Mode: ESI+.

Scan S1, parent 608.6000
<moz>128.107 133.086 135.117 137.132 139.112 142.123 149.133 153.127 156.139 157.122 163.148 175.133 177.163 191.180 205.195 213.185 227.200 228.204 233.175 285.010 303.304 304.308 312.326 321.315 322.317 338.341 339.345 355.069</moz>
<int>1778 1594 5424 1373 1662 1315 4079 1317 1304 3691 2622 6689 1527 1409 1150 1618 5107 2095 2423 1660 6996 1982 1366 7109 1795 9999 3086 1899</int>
Fragments with one fitting formula: 163.148 C12H19+, 149.133 C11H17+, 135.117 C10H15+. Formula: undetermined. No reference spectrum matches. Elutes at 2873 s.

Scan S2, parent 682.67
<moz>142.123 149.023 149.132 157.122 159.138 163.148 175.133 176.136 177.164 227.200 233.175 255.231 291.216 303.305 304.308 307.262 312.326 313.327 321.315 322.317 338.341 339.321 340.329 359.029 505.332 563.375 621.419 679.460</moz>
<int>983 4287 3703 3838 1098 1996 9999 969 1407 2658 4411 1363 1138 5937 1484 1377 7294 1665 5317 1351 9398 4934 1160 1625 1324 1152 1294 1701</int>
Fragments with one fitting formula: 163.148 C12H19+, 149.132 C11H17+. Formula: undetermined. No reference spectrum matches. Elutes at 2872 s.

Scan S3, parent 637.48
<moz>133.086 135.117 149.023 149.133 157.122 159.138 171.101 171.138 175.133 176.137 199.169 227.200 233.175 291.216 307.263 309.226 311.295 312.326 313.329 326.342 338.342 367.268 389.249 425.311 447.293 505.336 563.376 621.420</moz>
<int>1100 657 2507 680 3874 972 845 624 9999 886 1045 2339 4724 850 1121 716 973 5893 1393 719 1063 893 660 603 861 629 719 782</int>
Fragments with one fitting formula: 149.133 C11H17+, 135.117 C10H15+. Formula: undetermined. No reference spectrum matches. Elutes at 2869 s.

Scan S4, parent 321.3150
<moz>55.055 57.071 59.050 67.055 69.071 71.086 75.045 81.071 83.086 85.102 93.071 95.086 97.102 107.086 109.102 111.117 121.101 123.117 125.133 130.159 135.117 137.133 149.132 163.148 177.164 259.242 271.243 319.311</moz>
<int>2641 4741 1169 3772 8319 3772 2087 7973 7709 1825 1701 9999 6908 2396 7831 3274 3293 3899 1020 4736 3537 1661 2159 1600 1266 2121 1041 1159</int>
Fragments with one fitting formula: 163.148 C12H19+, 137.133 C10H17+, 135.117 C10H15+, 125.133 C9H17+, 123.117 C9H15+, 121.101 C9H13+, 111.117 C8H15+, 109.102 C8H13+, 107.086 C8H11+, 97.102 C7H13+, 95.086 C7H11+, 93.071 C7H9+, 85.102 C6H13+, 83.086 C6H11+, 81.071 C6H9+, 75.045 C3H7O2+, 71.086 C5H11+, 69.071 C5H9+, 67.055 C5H7+, 59.050 C3H7O+, 57.071 C4H9+, 55.055 C4H7+. Formula: undetermined. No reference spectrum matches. Elutes at 2869 s.

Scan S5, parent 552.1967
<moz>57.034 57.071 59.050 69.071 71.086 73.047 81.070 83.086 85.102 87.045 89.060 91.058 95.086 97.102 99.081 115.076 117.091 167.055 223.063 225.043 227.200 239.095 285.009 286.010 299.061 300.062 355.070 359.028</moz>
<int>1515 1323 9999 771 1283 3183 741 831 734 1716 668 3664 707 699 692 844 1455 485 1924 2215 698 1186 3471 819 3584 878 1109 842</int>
Fragments with one fitting formula: 117.091 C6H13O2+, 115.076 C6H11O2+, 99.081 C6H11O+, 97.102 C7H13+, 95.086 C7H11+, 89.060 C4H9O2+, 87.045 C4H7O2+, 85.102 C6H13+, 83.086 C6H11+, 81.070 C6H9+, 71.086 C5H11+, 69.071 C5H9+, 59.050 C3H7O+, 57.071 C4H9+, 57.034 C3H5O+. Formula: undetermined. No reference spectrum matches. Elutes at 2853 s.

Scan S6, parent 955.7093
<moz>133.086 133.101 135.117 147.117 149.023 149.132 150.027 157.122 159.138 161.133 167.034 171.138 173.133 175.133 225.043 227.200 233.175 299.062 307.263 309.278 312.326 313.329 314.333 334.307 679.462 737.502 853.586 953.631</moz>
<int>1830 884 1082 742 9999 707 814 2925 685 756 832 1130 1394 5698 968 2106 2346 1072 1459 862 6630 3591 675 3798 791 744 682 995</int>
Fragments with one fitting formula: 173.133 C13H17+, 161.133 C12H17+, 147.117 C11H15+, 135.117 C10H15+. Formula: undetermined. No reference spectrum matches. Elutes at 2853 s.

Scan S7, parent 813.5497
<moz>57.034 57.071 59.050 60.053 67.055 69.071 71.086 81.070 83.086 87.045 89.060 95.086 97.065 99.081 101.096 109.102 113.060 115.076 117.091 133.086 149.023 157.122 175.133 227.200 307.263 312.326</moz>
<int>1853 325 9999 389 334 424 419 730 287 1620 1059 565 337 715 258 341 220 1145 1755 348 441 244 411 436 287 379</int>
Fragments with one fitting formula: 117.091 C6H13O2+, 115.076 C6H11O2+, 99.081 C6H11O+, 95.086 C7H11+, 89.060 C4H9O2+, 87.045 C4H7O2+, 81.070 C6H9+, 59.050 C3H7O+, 57.034 C3H5O+. Formula: undetermined. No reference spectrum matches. Elutes at 2854 s.

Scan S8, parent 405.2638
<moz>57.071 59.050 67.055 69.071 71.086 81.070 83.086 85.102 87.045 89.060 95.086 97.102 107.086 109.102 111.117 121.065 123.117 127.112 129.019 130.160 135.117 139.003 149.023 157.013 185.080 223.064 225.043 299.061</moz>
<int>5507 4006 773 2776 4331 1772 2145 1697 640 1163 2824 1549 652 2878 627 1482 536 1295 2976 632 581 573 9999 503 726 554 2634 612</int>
Fragments with one fitting formula: 135.117 C10H15+, 130.160 C8H20N+, 123.117 C9H15+, 111.117 C8H15+, 109.102 C8H13+, 107.086 C8H11+, 97.102 C7H13+, 95.086 C7H11+, 89.060 C4H9O2+, 87.045 C4H7O2+, 85.102 C6H13+, 83.086 C6H11+, 81.070 C6H9+, 71.086 C5H11+, 69.071 C5H9+, 67.055 C5H7+, 59.050 C3H7O+, 57.071 C4H9+. Formula: undetermined. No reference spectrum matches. Elutes at 2853 s.

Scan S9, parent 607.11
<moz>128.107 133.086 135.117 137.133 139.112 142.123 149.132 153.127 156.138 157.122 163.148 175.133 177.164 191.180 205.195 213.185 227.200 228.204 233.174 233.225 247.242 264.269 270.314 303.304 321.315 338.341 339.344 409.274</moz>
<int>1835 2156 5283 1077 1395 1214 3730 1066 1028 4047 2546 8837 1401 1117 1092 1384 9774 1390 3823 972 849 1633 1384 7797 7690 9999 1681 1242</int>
Fragments with one fitting formula: 149.132 C11H17+, 137.133 C10H17+, 135.117 C10H15+. Formula: undetermined. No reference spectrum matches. Elutes at 2876 s.

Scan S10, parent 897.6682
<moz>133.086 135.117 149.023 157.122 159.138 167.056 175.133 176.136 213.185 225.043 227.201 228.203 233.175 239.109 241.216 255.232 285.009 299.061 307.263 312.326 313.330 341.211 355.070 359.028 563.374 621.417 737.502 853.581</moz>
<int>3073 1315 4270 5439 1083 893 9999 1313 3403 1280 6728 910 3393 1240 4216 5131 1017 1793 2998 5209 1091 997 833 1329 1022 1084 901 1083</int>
Fragments with one fitting formula: 135.117 C10H15+. Formula: undetermined. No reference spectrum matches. Elutes at 2864 s.

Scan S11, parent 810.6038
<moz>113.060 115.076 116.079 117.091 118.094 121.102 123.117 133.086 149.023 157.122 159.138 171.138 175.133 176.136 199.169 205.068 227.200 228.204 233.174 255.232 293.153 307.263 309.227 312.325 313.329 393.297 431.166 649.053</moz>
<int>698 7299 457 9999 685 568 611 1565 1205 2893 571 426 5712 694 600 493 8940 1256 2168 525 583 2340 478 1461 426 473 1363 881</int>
Fragments with one fitting formula: 123.117 C9H15+, 121.102 C9H13+, 117.091 C6H13O2+, 115.076 C6H11O2+, 113.060 C6H9O2+. Formula: undetermined. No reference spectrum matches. Elutes at 2853 s.

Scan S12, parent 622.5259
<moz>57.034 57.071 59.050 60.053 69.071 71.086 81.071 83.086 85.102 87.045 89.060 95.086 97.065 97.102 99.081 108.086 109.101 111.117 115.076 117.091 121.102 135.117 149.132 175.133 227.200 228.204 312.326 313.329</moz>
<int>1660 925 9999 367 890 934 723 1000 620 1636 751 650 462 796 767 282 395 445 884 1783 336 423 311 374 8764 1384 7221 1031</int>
Fragments with one fitting formula: 117.091 C6H13O2+, 115.076 C6H11O2+, 99.081 C6H11O+, 97.102 C7H13+, 95.086 C7H11+, 89.060 C4H9O2+, 87.045 C4H7O2+, 85.102 C6H13+, 83.086 C6H11+, 81.071 C6H9+, 71.086 C5H11+, 69.071 C5H9+, 59.050 C3H7O+, 57.071 C4H9+, 57.034 C3H5O+. Formula: undetermined. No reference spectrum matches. Elutes at 2871 s.

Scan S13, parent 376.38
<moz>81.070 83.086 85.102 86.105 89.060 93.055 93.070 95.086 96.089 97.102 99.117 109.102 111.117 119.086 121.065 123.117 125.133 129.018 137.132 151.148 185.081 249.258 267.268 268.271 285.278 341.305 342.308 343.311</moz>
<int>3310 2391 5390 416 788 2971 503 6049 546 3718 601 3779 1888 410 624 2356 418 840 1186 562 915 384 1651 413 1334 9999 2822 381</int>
Fragments with one fitting formula: 123.117 C9H15+, 121.065 C8H9O+, 111.117 C8H15+, 109.102 C8H13+, 99.117 C7H15+, 97.102 C7H13+, 95.086 C7H11+, 93.070 C7H9+, 93.055 C3H9O3+, 89.060 C4H9O2+, 85.102 C6H13+, 83.086 C6H11+, 81.070 C6H9+. Formula: undetermined. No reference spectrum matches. Elutes at 2852 s.

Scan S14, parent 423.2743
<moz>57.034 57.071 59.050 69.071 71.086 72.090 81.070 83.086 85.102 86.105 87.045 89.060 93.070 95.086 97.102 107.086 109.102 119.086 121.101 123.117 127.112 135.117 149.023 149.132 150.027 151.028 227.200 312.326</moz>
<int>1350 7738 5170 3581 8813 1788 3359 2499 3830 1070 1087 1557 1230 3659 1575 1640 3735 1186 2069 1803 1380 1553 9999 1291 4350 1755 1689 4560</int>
Fragments with one fitting formula: 135.117 C10H15+, 123.117 C9H15+, 121.101 C9H13+, 119.086 C9H11+, 109.102 C8H13+, 107.086 C8H11+, 97.102 C7H13+, 95.086 C7H11+, 93.070 C7H9+, 89.060 C4H9O2+, 87.045 C4H7O2+, 85.102 C6H13+, 83.086 C6H11+, 81.070 C6H9+, 71.086 C5H11+, 69.071 C5H9+, 59.050 C3H7O+, 57.071 C4H9+, 57.034 C3H5O+. Formula: undetermined. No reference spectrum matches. Elutes at 2854 s.

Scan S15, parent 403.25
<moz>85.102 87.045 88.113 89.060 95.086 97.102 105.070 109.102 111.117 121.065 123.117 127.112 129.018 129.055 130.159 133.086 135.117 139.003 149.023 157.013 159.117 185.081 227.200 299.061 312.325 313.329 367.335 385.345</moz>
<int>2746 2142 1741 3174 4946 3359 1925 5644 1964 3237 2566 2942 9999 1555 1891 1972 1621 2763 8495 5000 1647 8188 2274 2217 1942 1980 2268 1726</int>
Fragments with one fitting formula: 159.117 C12H15+, 130.159 C8H20N+, 123.117 C9H15+, 121.065 C8H9O+, 111.117 C8H15+, 109.102 C8H13+, 105.070 C8H9+, 97.102 C7H13+, 95.086 C7H11+, 89.060 C4H9O2+, 88.113 C5H14N+, 87.045 C4H7O2+, 85.102 C6H13+. Formula: undetermined. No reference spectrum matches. Elutes at 2854 s.

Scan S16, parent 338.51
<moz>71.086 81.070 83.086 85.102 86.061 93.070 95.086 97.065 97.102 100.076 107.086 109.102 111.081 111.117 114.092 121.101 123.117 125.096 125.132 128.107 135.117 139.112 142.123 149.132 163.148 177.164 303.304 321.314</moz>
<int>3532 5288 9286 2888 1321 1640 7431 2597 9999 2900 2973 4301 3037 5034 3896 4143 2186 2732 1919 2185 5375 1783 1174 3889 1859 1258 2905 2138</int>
Fragments with one fitting formula: 135.117 C10H15+, 125.132 C9H17+, 123.117 C9H15+, 121.101 C9H13+, 114.092 C6H12NO+, 111.117 C8H15+, 111.081 C7H11O+, 109.102 C8H13+, 107.086 C8H11+, 100.076 C5H10NO+, 97.102 C7H13+, 97.065 C6H9O+, 95.086 C7H11+, 93.070 C7H9+, 86.061 C4H8NO+, 85.102 C6H13+, 83.086 C6H11+, 81.070 C6H9+, 71.086 C5H11+. Formula: undetermined. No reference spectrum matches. Elutes at 2876 s.

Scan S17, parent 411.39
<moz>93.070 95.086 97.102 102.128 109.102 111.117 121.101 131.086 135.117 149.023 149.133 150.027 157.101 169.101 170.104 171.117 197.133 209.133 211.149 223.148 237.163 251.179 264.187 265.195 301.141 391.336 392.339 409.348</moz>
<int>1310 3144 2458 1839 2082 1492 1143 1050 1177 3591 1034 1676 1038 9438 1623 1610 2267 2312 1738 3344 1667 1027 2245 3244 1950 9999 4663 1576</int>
Fragments with one fitting formula: 171.117 C13H15+, 169.101 C13H13+, 149.133 C11H17+, 135.117 C10H15+, 131.086 C10H11+, 121.101 C9H13+, 111.117 C8H15+, 109.102 C8H13+, 102.128 C6H16N+, 97.102 C7H13+, 95.086 C7H11+, 93.070 C7H9+. Formula: undetermined. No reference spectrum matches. Elutes at 2878 s.

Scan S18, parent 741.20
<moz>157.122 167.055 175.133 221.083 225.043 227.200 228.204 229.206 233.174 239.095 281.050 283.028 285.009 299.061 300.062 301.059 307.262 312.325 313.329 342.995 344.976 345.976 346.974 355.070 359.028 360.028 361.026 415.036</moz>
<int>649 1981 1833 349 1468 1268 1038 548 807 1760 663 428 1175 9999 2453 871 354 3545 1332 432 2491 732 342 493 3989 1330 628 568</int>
Reads as siloxane background ion. Estimated probability 0.95. Elutes at 2855 s.

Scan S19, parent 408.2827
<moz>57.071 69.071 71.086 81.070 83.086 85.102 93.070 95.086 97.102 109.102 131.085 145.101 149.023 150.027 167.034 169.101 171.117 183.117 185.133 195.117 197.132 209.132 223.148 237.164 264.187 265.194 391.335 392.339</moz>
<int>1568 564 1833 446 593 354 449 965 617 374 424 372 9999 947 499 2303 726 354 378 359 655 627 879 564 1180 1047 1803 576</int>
Fragments with one fitting formula: 97.102 C7H13+, 95.086 C7H11+, 83.086 C6H11+, 71.086 C5H11+, 69.071 C5H9+, 57.071 C4H9+. Formula: undetermined. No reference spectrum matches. Elutes at 2854 s.

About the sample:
Organism: Theonella swinhoei
MS platform: Q Exactive
Preparation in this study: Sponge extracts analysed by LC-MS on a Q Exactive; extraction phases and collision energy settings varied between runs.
Title: Theonella swinhoei (white chemotype)
